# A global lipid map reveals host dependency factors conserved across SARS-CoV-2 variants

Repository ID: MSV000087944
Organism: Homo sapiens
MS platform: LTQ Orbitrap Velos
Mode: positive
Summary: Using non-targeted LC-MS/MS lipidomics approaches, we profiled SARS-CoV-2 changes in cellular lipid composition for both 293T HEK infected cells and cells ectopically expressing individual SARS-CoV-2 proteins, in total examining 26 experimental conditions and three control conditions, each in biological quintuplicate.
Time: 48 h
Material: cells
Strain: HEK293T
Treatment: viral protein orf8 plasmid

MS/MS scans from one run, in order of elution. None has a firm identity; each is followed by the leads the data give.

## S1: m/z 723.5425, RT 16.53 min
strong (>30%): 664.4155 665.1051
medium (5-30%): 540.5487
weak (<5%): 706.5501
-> Ion formula C39H77N2NaO6P+; adduct and structure open. A better scan would help confirm this. Much of the strong signal is not assigned to this ion.

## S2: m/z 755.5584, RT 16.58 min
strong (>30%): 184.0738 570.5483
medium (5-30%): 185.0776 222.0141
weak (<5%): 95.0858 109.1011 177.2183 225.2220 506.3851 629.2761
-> Tentative formulas, best first: C45H75N2O7+ (70% of fragment height).

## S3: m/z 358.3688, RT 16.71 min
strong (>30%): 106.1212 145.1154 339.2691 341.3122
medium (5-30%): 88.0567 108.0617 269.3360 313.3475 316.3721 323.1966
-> Ion formula C22H48NO2+; adduct and structure open.

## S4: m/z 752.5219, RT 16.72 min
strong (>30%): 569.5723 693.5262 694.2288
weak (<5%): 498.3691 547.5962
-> Ion formula C40H76NNaO8P+; adduct and structure open. A better scan would help confirm this.

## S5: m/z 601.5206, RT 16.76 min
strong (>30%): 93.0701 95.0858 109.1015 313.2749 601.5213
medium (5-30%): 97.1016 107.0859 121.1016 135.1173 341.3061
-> Best ion formula, uncertain: C39H69O4+.
Assigned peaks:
- 601.5213 C39H69O4+ (precursor)
- 341.3061 C21H41O3+
- 313.2749 C19H37O3+
- 135.1173 C10H15+
- 121.1016 C9H13+
- 109.1015 C8H13+
- 107.0859 C8H11+
- 97.1016 C7H13+
- 95.0858 C7H11+
- 93.0701 C7H9+

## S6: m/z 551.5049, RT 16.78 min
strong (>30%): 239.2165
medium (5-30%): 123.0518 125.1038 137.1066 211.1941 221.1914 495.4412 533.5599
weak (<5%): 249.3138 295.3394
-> Best ion formula, uncertain: C35H67O4+.

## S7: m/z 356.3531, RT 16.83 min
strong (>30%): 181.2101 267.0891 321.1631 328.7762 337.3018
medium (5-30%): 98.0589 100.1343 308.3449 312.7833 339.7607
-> Best ion formula, uncertain: C22H46NO2+. Much of the strong signal is not assigned to this ion.

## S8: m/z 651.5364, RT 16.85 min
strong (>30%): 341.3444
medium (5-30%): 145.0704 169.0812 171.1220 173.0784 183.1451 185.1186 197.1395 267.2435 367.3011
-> Best ion formula, uncertain: C43H71O4+. A better scan would help confirm this.

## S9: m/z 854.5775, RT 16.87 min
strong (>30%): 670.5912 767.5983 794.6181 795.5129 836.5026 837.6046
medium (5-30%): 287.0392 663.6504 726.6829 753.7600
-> Best ion formula, uncertain: C43H85NO13P+. A better scan would help confirm this. Much of the strong signal is not assigned to this ion.

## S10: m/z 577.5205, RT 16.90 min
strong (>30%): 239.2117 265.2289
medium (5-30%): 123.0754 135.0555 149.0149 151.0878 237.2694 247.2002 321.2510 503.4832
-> Ion formula C37H69O4+; adduct and structure open. A better scan would help confirm this. Much of the strong signal is not assigned to this ion.

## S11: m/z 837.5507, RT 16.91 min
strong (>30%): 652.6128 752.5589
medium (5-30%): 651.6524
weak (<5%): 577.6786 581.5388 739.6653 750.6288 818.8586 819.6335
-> Best ion formula, uncertain: C43H82O13P+. This ion alone may not settle the call. Much of the strong signal is not assigned to this ion.

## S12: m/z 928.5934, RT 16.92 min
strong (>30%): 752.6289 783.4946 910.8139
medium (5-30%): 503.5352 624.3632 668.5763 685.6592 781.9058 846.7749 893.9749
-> Best ion formula, uncertain: C49H87NO13P+.

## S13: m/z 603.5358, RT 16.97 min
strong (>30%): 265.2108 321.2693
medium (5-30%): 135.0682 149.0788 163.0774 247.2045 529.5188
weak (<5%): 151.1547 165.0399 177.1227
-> Ion formula C39H71O4+; adduct and structure open. A better scan would help confirm this. Much of the strong signal is not assigned to this ion.

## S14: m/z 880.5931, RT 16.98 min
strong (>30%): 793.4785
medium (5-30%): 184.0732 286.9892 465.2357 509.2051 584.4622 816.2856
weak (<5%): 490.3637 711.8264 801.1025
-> Best ion formula, uncertain: C45H87NO13P+. A better scan would help confirm this.

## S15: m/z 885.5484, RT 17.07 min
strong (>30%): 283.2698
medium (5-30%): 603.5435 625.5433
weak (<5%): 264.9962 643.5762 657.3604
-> Best ion formula, uncertain: C45H83NaO13P+. A better scan would help confirm this. Much of the strong signal is not assigned to this ion.

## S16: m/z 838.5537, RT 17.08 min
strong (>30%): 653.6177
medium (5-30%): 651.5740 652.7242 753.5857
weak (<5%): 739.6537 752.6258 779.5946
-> Best ion formula, uncertain: C46H79NO10P+. The selected precursor is its M+2 isotope peak.

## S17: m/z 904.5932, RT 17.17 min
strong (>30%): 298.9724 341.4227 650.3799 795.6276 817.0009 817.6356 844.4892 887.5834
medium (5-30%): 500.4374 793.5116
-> Best ion formula, uncertain: C47H87NO13P+.

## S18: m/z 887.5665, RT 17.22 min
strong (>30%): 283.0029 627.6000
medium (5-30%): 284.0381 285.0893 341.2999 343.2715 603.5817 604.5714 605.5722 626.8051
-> Tentatively the lipid PI 38:4 (C47H83O13P, [M+H]+). (p = 0.51).
Assigned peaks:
- 285.0893 C13H18O5P+

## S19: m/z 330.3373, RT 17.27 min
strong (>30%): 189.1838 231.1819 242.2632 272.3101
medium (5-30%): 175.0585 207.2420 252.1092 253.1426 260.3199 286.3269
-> Best ion formula, uncertain: C20H44NO2+. Much of the strong signal is not assigned to this ion.

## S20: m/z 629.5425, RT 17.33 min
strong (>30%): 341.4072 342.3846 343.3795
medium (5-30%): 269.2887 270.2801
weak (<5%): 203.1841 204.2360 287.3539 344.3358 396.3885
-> Best ion formula, uncertain: C41H71O4+. The selected precursor is its M+2 isotope peak.

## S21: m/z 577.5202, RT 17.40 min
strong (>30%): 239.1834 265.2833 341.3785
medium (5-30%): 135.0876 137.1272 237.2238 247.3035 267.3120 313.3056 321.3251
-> Best ion formula, uncertain: C37H69O4+. A better scan would help confirm this. Much of the strong signal is not assigned to this ion.

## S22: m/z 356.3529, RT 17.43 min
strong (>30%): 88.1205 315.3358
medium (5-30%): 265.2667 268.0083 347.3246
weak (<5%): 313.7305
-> Ion formula C22H46NO2+; adduct and structure open. Much of the strong signal is not assigned to this ion.

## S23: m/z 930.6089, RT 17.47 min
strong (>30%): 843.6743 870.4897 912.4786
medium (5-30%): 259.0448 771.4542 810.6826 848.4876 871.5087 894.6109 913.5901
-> Best ion formula, uncertain: C49H89NO13P+. A better scan would help confirm this. Much of the strong signal is not assigned to this ion.

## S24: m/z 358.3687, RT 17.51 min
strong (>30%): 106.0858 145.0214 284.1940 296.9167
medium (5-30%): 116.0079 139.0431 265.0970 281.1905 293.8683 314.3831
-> Best ion formula, uncertain: C22H48NO2+.

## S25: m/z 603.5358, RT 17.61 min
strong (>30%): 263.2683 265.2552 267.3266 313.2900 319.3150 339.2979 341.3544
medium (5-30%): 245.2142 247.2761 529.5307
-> Best ion formula, uncertain: C39H71O4+. A better scan would help confirm this. Much of the strong signal is not assigned to this ion.

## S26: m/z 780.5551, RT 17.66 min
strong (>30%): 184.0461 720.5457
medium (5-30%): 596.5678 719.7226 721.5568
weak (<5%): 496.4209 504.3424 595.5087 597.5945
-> Best ion formula, uncertain: C44H79NO8P+.

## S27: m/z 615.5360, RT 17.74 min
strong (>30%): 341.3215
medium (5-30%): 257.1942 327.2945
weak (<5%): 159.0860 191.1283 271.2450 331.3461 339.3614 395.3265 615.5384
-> Best ion formula, uncertain: C40H71O4+. A better scan would help confirm this. (p = 0.85).
Assigned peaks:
- 615.5384 C40H71O4+ (precursor)
- 341.3215 C25H41+

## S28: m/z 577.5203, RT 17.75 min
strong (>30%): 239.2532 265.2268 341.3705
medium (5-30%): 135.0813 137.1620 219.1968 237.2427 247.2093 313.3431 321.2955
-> Best ion formula, uncertain: C37H69O4+. Much of the strong signal is not assigned to this ion.

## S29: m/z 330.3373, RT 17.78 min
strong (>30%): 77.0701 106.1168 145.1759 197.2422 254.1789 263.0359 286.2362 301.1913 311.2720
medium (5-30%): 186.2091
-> Best ion formula, uncertain: C20H44NO2+. Much of the strong signal is not assigned to this ion.

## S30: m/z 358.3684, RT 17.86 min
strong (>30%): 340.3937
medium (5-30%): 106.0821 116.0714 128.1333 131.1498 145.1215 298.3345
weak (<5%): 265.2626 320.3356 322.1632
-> Best ion formula, uncertain: C22H48NO2+.

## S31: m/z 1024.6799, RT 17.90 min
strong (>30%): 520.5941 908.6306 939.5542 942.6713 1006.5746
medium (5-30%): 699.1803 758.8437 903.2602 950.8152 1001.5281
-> Best ion formula, uncertain: C52H98NO18+. A better scan would help confirm this. Much of the strong signal is not assigned to this ion.

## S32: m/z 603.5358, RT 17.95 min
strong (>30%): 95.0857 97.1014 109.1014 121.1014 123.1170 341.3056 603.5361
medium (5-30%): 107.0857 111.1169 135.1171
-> Likely formula C39H72O5 ([M+H-H2O]+, ion C39H71O4+). Likely class: Glycerolipids. (p = 0.90).
Assigned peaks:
- 603.5361 C39H71O4+ (precursor)
- 341.3056 C21H41O3+
- 135.1171 C10H15+
- 123.1170 C9H15+
- 121.1014 C9H13+
- 111.1169 C8H15+
- 109.1014 C8H13+
- 107.0857 C8H11+
- 97.1014 C7H13+
- 95.0857 C7H11+

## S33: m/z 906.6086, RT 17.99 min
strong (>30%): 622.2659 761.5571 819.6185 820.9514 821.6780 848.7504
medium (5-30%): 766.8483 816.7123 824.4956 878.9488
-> Best ion formula, uncertain: C47H89NO13P+. Much of the strong signal is not assigned to this ion.

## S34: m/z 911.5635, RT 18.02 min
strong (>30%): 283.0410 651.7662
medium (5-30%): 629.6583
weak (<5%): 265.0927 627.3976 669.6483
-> Best ion formula, uncertain: C47H85NaO13P+. A better scan would help confirm this. Much of the strong signal is not assigned to this ion.
